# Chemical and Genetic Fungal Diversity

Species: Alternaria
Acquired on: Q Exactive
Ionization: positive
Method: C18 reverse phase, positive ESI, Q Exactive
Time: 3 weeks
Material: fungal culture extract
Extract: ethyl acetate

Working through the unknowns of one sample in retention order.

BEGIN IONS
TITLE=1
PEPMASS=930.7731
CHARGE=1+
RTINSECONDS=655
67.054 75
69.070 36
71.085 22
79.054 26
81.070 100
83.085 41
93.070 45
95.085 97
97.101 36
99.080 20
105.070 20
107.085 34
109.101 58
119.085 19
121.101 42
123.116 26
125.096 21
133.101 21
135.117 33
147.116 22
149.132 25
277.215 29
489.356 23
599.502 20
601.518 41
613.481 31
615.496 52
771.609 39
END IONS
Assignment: Likely formula C57H100O8 ([M+NH4]+, ion C57H104NO8+). (p = 0.88)

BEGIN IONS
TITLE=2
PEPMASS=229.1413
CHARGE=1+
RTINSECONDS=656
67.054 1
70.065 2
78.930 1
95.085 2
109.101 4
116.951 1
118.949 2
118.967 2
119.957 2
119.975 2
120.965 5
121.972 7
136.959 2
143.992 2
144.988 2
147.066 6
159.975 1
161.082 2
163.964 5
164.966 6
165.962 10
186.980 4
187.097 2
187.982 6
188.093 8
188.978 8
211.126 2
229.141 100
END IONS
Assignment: Low-mass fragments fit 109.101 C8H13+, 95.085 C7H11+, 70.065 C4H8N+.

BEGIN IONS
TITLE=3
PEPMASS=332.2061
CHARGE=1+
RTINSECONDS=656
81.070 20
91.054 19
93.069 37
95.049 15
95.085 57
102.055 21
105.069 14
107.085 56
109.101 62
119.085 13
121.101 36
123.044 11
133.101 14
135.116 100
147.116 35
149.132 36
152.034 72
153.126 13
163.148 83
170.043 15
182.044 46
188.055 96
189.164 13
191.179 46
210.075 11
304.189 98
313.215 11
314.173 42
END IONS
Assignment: Tentative composition C16H30NO6+. This scan alone may not settle the call. (p = 0.70)

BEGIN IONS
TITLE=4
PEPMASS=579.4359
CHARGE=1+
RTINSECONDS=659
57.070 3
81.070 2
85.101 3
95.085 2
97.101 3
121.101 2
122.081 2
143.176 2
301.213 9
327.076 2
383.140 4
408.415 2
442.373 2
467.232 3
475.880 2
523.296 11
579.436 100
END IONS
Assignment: Tentative composition C36H60NaO4+. This scan alone may not settle the call.

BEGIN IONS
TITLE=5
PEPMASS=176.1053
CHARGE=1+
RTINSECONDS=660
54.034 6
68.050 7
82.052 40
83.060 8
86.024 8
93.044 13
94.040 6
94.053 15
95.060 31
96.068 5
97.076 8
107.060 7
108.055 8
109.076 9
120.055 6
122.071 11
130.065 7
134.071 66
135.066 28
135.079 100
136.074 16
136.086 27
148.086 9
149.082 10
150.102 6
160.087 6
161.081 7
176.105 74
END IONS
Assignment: Low-mass fragments fit 149.082 C7H9N4+, 148.086 C8H10N3+, 136.086 C7H10N3+, 135.066 C6H7N4+, 134.071 C7H8N3+, 122.071 C6H8N3+, 109.076 C6H9N2+, 108.055 C5H6N3+.

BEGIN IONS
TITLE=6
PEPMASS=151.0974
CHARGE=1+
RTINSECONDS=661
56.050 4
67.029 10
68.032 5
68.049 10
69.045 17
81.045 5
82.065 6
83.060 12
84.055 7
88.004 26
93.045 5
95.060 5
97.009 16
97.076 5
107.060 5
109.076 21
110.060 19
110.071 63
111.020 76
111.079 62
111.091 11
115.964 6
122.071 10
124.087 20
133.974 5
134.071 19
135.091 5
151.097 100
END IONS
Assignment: Fragments: 134.071 C7H8N3+, 124.087 C6H10N3+, 110.071 C5H8N3+, 109.076 C6H9N2+. Ion formula C7H11N4+; adduct and structure open. (p = 0.91)

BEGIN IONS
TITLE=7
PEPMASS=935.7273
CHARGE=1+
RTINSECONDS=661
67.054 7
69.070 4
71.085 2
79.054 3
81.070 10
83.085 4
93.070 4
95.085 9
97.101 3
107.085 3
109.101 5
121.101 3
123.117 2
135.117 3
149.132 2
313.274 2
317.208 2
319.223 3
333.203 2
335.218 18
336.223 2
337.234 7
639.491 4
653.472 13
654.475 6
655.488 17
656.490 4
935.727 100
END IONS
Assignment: Peaks explained: 655.488 C39H68NaO6+, 653.472 C39H66NaO6+, 337.234 C18H34NaO4+, 335.218 C18H32NaO4+, 95.085 C7H11+, 81.070 C6H9+. Tentative composition C57H100NaO8+.

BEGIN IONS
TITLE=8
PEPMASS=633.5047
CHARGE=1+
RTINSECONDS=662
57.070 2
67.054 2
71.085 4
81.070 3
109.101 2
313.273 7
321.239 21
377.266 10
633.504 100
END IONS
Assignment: Tentative composition C37H70NaO6+. (p = 0.51)

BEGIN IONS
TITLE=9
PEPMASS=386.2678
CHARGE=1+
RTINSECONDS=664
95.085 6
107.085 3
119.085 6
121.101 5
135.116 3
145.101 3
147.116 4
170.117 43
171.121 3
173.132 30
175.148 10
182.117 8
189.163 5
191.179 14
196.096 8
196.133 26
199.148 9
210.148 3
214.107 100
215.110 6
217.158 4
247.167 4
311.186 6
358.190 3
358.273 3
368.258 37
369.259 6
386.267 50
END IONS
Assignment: Fragment formulas: 368.258 C24H34NO2+, 196.133 C11H18NO2+, 173.132 C13H17+, 170.117 C9H16NO2+. Likely formula C24H35NO3 ([M+H]+, ion C24H36NO3+). (p = 0.92)

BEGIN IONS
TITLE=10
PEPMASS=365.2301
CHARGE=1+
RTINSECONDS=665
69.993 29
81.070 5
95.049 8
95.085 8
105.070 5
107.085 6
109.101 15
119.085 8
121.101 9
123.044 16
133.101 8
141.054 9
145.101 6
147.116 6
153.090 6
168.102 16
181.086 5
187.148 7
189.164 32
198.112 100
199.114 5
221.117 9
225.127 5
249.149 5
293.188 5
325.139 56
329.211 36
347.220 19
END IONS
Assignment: Likely formula C21H32O5 ([M+H]+, ion C21H33O5+). Some main peaks are unassigned, so the spectrum may be mixed.

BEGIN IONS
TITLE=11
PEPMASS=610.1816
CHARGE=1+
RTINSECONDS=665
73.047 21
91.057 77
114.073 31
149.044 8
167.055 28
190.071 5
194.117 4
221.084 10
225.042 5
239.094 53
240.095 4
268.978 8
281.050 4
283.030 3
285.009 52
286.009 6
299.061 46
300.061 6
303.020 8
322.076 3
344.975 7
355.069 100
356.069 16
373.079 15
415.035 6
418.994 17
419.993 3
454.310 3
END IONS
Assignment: Reads as siloxane background ion. (p = 0.95)

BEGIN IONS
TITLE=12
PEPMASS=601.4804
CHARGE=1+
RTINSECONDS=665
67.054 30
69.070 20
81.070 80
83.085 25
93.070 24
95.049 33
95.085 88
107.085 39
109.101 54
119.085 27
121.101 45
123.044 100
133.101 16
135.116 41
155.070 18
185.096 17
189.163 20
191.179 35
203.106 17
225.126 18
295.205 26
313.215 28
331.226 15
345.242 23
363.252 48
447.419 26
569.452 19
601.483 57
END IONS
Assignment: Main product ions: 123.044 C7H7O2+, 109.101 C8H13+, 95.085 C7H11+, 81.070 C6H9+. Tentative composition C38H65O5+. (p = 0.78)

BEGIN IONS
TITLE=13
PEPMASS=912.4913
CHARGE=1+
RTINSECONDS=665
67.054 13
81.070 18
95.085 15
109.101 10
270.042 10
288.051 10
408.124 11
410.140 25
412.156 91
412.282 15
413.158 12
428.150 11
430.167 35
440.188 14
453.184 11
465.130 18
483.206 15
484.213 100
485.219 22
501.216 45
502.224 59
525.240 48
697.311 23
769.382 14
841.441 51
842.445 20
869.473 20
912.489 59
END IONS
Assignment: Low-mass fragments fit 109.101 C8H13+, 95.085 C7H11+, 81.070 C6H9+, 67.054 C5H7+.

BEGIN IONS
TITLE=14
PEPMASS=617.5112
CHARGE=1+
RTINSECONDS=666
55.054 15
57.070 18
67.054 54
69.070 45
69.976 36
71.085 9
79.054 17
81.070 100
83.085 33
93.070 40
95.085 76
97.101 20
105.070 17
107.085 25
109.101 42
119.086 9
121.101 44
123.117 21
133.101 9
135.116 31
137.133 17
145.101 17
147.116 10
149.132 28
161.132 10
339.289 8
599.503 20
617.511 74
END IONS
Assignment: Main product ions: 121.101 C9H13+, 109.101 C8H13+, 95.085 C7H11+, 81.070 C6H9+, 69.070 C5H9+, 67.054 C5H7+. Tentative composition C39H69O5+. (p = 0.70)

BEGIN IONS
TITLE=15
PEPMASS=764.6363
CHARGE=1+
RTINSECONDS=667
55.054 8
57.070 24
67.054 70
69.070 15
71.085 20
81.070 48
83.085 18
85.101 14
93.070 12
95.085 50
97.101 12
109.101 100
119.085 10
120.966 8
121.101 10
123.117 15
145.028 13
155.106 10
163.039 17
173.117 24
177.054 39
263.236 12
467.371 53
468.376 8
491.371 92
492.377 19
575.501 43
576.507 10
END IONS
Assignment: Tentative composition C46H86NO7+.

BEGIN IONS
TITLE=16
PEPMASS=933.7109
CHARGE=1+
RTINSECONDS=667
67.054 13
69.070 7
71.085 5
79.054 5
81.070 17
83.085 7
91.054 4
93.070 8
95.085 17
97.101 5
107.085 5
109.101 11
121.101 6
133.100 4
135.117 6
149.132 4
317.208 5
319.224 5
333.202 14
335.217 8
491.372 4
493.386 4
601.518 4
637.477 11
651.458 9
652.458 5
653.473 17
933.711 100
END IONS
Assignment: Tentative composition C57H98NaO8+.

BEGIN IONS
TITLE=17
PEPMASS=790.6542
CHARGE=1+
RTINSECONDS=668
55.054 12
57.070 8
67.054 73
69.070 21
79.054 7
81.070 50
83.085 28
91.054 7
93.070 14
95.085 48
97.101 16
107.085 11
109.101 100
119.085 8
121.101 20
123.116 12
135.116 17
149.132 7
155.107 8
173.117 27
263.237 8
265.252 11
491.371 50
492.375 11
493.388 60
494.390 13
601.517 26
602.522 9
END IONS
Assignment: Likely formula C48H84O7 ([M+NH4]+, ion C48H88NO7+). Class: Glycerolipids. (p = 0.96)

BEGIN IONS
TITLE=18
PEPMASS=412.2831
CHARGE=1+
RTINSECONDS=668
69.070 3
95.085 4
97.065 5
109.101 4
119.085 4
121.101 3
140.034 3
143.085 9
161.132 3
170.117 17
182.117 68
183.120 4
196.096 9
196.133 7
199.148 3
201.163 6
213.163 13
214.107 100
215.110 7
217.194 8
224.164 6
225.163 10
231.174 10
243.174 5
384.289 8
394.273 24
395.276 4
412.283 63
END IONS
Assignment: Main product ions: 394.273 C26H36NO2+, 231.174 C16H23O+, 225.163 C17H21+, 213.163 C16H21+, 182.117 C10H16NO2+, 170.117 C9H16NO2+. Ion formula C26H38NO3+; adduct and structure open. Class: Prenol lipids. (p = 0.99)

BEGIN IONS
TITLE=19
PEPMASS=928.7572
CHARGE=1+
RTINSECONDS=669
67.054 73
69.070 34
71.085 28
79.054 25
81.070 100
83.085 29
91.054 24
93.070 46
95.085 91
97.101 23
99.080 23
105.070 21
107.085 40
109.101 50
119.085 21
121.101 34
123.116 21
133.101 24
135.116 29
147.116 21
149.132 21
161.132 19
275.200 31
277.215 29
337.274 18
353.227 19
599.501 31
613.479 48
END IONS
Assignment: Assigned ions: 109.101 C8H13+, 95.085 C7H11+, 81.070 C6H9+, 67.054 C5H7+. Tentative composition C57H102NO8+.
